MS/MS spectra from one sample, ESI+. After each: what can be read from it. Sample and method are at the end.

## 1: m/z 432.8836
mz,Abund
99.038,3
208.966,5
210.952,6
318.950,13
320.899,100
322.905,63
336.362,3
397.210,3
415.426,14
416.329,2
Reads as inorganic or metal-containing ion. This scan alone may not settle the call. (p = 0.78). tR 4518 s.

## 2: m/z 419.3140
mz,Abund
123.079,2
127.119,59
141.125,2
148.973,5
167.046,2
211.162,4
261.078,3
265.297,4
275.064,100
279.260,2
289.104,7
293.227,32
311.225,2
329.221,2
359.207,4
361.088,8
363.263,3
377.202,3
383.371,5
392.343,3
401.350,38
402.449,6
Ion formula C26H43O4+; adduct and structure open. This scan alone may not settle the call. Much of the strong signal is not assigned to this ion. tR 4521 s.

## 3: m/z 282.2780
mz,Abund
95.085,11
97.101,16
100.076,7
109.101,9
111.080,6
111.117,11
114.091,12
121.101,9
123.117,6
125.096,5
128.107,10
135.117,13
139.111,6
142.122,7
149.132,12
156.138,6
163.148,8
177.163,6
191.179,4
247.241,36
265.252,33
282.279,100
Losses from the precursor: NH3 to 265.252, H2O + NH3 to 247.241. Assigned ions: 265.252 C18H33O+, 247.241 C18H31+. A weak lead: FA 18:1 amide, C18H35NO, [M+H]+. (p = 0.53). tR 4522 s.

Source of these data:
Organism: Mus musculus
MS platform: LTQ Orbitrap Velos
This injection: treatment: West Nile virus E218A mutant; time: 6 days; strain: C57BL/6J; method: LC-MS/MS lipidomics, positive mode, C18 150 mm; material: brain cortex; extract: MPLEx chloroform/methanol, lipid phase
Study: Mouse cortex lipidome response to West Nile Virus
